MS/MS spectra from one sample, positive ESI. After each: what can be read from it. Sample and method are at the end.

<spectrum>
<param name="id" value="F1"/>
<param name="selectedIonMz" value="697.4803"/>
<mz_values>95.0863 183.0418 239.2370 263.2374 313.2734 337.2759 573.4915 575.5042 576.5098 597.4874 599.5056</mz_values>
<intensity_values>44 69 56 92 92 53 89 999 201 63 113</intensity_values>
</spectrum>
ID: Likely formula C39H69O8P ([M+H]+, ion C39H70O8P+). (p = 0.82). Elutes at 10.3 min.
Fragment ions: 599.5056 = C39H67O4+; 597.4874 = C39H65O4+; 575.5042 = C37H67O4+; 573.4915 = C37H65O4+; 337.2759 = C21H37O3+; 313.2734 = C19H37O3+; 263.2374 = C18H31O+; 239.2370 = C16H31O+; 183.0418 = C5H12O5P+; 95.0863 = C7H11+

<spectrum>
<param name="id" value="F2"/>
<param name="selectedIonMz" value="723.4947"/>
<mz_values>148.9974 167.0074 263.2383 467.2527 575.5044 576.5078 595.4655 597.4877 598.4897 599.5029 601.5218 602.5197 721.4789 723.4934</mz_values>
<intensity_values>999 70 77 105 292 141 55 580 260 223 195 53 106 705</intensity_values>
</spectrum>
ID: [M+Na]+ of C39H73O8P; a weak lead is CCCCCC=CCC=CCCCCCCCC(=O)OCC(COP(=O)(O)OCC)OC(=O)CCCCCCCCCCCCCCC or something close to it. Class: Glycerophospholipids. (p = 0.53). Elutes at 10.7 min.
Fragment ions: 723.4934 = C39H73NaO8P+ (precursor); 599.5029 = C37H68NaO4+; 467.2527 = C23H41NaO6P+; 263.2383 = C18H31O+; 167.0074 = C2H9NaO5P+; 148.9974 = C2H7NaO4P+
Possible structures for C39H73O8P [M+Na]+ (probability): 1-palmitoyl-2-linoleoyl-glycero-3-phosphoethanol, CCCCCC=CCC=CCCCCCCCC(=O)OC(COC(=O)CCCCCCCCCCCCCCC)COP(=O)(O)OCC (30%); CCCCCC=CCC=CCCCCCCCC(=O)OCC(COP(=O)(O)OCC)OC(=O)CCCCCCCCCCCCCCC (20%); CCCCCC=CCC=CCCCCCCCC(=O)OC(COC(=O)C(C)CCCCCCCCCCCCC)COP(=O)(O)OCC (4%); something else (46%)

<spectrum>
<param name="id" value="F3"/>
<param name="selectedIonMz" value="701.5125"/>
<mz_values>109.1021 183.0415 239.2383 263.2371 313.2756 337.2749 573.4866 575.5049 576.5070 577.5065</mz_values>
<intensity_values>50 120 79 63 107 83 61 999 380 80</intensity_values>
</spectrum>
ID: [M+H]+ of C39H73O8P; a weak lead is 1-palmitoyl-2-linoleoyl-glycero-3-phosphoethanol, CCCCCC=CCC=CCCCCCCCC(=O)OC(COC(=O)CCCCCCCCCCCCCCC)COP(=O)(O)OCC or something close to it. Class: Glycerophospholipids. (p = 0.56). Elutes at 10.9 min.
Fragment ions: 575.5049 = C37H67O4+; 573.4866 = C37H65O4+; 337.2749 = C21H37O3+; 313.2756 = C19H37O3+; 263.2371 = C18H31O+; 239.2383 = C16H31O+; 183.0415 = C5H12O5P+; 109.1021 = C8H13+
Possible structures for C39H73O8P [M+H]+ (probability): 1-palmitoyl-2-linoleoyl-glycero-3-phosphoethanol, CCCCCC=CCC=CCCCCCCCC(=O)OC(COC(=O)CCCCCCCCCCCCCCC)COP(=O)(O)OCC (56%); CCCCCC=CCC=CCCCCCCCC(=O)OCC(COP(=O)(O)OCC)OC(=O)CCCCCCCCCCCCCCC (13%); CCCCCC=CCC=CCCCCCCCC(=O)OC(COC(=O)C(C)CCCCCCCCCCCCC)COP(=O)(O)OCC (3%); something else (28%)

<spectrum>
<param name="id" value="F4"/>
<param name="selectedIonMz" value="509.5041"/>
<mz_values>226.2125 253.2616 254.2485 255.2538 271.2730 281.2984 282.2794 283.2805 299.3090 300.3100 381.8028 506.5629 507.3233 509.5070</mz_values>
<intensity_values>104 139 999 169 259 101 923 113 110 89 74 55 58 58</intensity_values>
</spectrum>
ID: Likely N-[2-(tetradecanoylamino)ethyl]hexadecanamide, CCCCCCCCCCCCCCCC(=O)NCCNC(=O)CCCCCCCCCCCCC or a close isomer (C32H64N2O2, [M+H]+). This scan alone may not settle the call. (p = 0.72). Elutes at 11.2 min.
Fragment ions: 509.5070 = C32H65N2O2+ (precursor); 282.2794 = C18H36NO+; 271.2730 = C16H35N2O+; 254.2485 = C16H32NO+
Possible structures for C32H64N2O2 [M+H]+ (probability): N-[2-(tetradecanoylamino)ethyl]hexadecanamide, CCCCCCCCCCCCCCCC(=O)NCCNC(=O)CCCCCCCCCCCCC (72%); something else (28%)

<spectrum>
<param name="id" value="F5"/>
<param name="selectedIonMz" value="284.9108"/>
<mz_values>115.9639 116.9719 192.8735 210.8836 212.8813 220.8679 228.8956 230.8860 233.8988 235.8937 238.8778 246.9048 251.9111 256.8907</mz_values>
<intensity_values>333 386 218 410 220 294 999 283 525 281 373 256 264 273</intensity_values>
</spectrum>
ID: Likely inorganic or metal-containing ion. (p = 0.80). Elutes at 11.2 min.

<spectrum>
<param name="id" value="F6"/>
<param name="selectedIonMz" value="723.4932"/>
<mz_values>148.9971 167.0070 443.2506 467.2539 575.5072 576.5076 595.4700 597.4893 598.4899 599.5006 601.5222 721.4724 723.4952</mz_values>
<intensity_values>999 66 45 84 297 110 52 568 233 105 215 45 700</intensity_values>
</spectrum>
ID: [M+Na]+ of C39H73O8P; a weak lead is CCCCCC=CCC=CCCCCCCCC(=O)OCC(COP(=O)(O)OCC)OC(=O)CCCCCCCCCCCCCCC or something close to it. (p = 0.53). Elutes at 11.3 min.
Fragment ions: 723.4952 = C39H73NaO8P+ (precursor); 599.5006 = C37H68NaO4+; 575.5072 = C37H67O4+; 467.2539 = C23H41NaO6P+; 443.2506 = C21H41NaO6P+; 167.0070 = C2H9NaO5P+; 148.9971 = C2H7NaO4P+
Possible structures for C39H73O8P [M+Na]+ (probability): 1-palmitoyl-2-linoleoyl-glycero-3-phosphoethanol, CCCCCC=CCC=CCCCCCCCC(=O)OC(COC(=O)CCCCCCCCCCCCCCC)COP(=O)(O)OCC (30%); CCCCCC=CCC=CCCCCCCCC(=O)OCC(COP(=O)(O)OCC)OC(=O)CCCCCCCCCCCCCCC (20%); CCCCCC=CCC=CCCCCCCCC(=O)OC(COC(=O)C(C)CCCCCCCCCCCCC)COP(=O)(O)OCC (4%); something else (46%)

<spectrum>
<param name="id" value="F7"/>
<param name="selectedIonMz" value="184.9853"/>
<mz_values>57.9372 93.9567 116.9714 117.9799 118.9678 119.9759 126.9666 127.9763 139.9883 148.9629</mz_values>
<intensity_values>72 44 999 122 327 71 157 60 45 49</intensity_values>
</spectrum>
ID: Likely inorganic or metal-containing ion. (p = 0.80). Elutes at 11.4 min.

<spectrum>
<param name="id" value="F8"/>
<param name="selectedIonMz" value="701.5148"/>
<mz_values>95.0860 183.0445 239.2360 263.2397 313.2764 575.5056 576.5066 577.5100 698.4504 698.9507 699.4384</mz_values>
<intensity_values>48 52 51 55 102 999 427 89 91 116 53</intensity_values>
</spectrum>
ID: Likely formula C39H73O8P ([M+H]+, ion C39H74O8P+). (p = 0.89). Elutes at 11.4 min.
Fragment ions: 575.5056 = C37H67O4+; 239.2360 = C16H31O+; 183.0445 = C12H7O2+; 95.0860 = C7H11+
Possible structures for C39H73O8P [M+H]+ (probability): 1-palmitoyl-2-linoleoyl-glycero-3-phosphoethanol, CCCCCC=CCC=CCCCCCCCC(=O)OC(COC(=O)CCCCCCCCCCCCCCC)COP(=O)(O)OCC (30%); CCCCCC=CCC=CCCCCCCCC(=O)OCC(COP(=O)(O)OCC)OC(=O)CCCCCCCCCCCCCCC (11%); CCCCCC=CCC=CCCCCCCCC(=O)OC(COC(=O)C(C)CCCCCCCCCCCCC)COP(=O)(O)OCC (4%); something else (55%)

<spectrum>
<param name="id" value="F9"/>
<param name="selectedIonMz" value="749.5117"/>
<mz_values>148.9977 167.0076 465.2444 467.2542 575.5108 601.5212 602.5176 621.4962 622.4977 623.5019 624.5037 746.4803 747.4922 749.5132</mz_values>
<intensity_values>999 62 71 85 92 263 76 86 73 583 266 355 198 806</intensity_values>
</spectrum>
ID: Likely formula C41H75O8P ([M+Na]+, ion C41H75NaO8P+). (p = 0.96). Elutes at 11.4 min.
Fragment ions: 749.5132 = C41H75NaO8P+ (precursor); 621.4962 = C36H71NaO4P+; 601.5212 = C39H69O4+; 167.0076 = C2H9NaO5P+; 148.9977 = C2H7NaO4P+
Possible structures for C41H75O8P [M+Na]+ (probability): CCCCCC=CCC=CCCCCCCCC(=O)OC(COC(=O)CCCCCCCC=CCCCCCCCC)COP(=O)(O)OCC (30%); CCC=CCC=CCC=CCCCCCCCCCC(=O)OC(COC(=O)CCCCCCCCCCCCCCC)COP(=O)(O)OCC (8%); CCCC=CCC=CCCCCCCCC(=O)OC(COC(=O)CCCCCCCCCC=CCCCCCCCC)COP(=O)(O)OCC (4%); something else (58%)

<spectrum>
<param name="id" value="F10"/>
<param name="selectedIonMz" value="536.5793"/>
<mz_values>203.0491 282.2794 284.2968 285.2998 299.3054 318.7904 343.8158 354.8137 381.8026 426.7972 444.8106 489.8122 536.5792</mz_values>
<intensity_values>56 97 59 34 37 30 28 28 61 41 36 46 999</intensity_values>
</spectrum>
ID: The ion is C36H74NO+. This scan alone may not settle the call. Elutes at 11.6 min.

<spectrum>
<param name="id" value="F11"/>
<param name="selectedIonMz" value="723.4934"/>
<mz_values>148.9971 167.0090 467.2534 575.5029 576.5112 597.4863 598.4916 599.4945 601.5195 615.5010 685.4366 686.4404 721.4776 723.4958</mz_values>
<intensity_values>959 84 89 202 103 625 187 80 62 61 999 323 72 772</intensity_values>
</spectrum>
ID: Best ion formula, uncertain: C39H73NaO8P+. (p = 0.69). Elutes at 11.8 min.
Fragment ions: 723.4958 = C39H73NaO8P+ (precursor); 615.5010 = C39H67O5+; 601.5195 = C37H70NaO4+; 467.2534 = C23H41NaO6P+; 167.0090 = C2H9NaO5P+; 148.9971 = C2H7NaO4P+
Possible structures for C39H73O8P [M+Na]+ (probability): 1-palmitoyl-2-linoleoyl-glycero-3-phosphoethanol, CCCCCC=CCC=CCCCCCCCC(=O)OC(COC(=O)CCCCCCCCCCCCCCC)COP(=O)(O)OCC (30%); CCCCCC=CCC=CCCCCCCCC(=O)OCC(COP(=O)(O)OCC)OC(=O)CCCCCCCCCCCCCCC (6%); something else (64%)

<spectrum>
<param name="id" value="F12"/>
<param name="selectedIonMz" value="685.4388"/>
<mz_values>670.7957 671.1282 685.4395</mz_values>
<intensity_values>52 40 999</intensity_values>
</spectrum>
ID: Best ion formula, uncertain: C42H63NaO4P+. Another ion of the same compound would help confirm this. Elutes at 11.9 min.

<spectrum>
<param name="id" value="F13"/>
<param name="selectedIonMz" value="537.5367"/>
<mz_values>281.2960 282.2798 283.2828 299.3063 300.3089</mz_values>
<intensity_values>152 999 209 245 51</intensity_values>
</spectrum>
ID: [M+H]+ of C34H68N2O2; a weak lead is N-[2-(hexadecanoylamino)ethyl]hexadecanamide, CCCCCCCCCCCCCCCC(=O)NCCNC(=O)CCCCCCCCCCCCCCC or something close to it. (p = 0.68). Elutes at 12.0 min.
Fragment ions: 299.3063 = C18H39N2O+; 282.2798 = C18H36NO+; 281.2960 = C18H37N2+
Possible structures for C34H68N2O2 [M+H]+ (probability): N-[2-(hexadecanoylamino)ethyl]hexadecanamide, CCCCCCCCCCCCCCCC(=O)NCCNC(=O)CCCCCCCCCCCCCCC (68%); something else (32%)

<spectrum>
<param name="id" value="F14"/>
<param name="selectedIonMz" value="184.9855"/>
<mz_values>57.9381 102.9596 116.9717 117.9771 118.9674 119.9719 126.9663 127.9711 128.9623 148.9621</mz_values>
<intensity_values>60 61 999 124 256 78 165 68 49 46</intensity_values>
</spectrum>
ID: Likely inorganic or metal-containing ion. (p = 0.80). Elutes at 12.1 min.

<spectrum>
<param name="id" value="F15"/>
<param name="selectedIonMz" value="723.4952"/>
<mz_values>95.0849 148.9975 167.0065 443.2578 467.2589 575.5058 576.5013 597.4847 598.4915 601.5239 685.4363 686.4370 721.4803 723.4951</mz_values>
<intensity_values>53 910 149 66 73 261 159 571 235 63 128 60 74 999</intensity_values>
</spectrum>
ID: [M+Na]+ of C39H73O8P; a weak lead is CCCCCC=CCC=CCCCCCCCC(=O)OCC(COP(=O)(O)OCC)OC(=O)CCCCCCCCCCCCCCC or something close to it. (p = 0.53). Elutes at 12.3 min.
Fragment ions: 723.4951 = C39H73NaO8P+ (precursor); 598.4915 = C37H67NaO4+•; 575.5058 = C37H67O4+; 443.2578 = C23H40O6P+; 148.9975 = C2H7NaO4P+; 95.0849 = C7H11+
Possible structures for C39H73O8P [M+Na]+ (probability): 1-palmitoyl-2-linoleoyl-glycero-3-phosphoethanol, CCCCCC=CCC=CCCCCCCCC(=O)OC(COC(=O)CCCCCCCCCCCCCCC)COP(=O)(O)OCC (30%); CCCCCC=CCC=CCCCCCCCC(=O)OCC(COP(=O)(O)OCC)OC(=O)CCCCCCCCCCCCCCC (20%); CCCCCC=CCC=CCCCCCCCC(=O)OC(COC(=O)C(C)CCCCCCCCCCCCC)COP(=O)(O)OCC (4%); something else (46%)

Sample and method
Mass spectrometer: maXis
Study design: Global FoodOmics survey of metabolites in many fruits and vegetables, extracted with ethanol. Each run is a different food item, with no experimental treatment groups, plus blanks and a standard mix.
Method: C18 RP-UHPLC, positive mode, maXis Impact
Run type: blank
Project: GFOP - Food - Plate12 fruit vegetable
Tags: Global FoodOmics, food, fruit, vegetable, GFOP, metabolome
Accession: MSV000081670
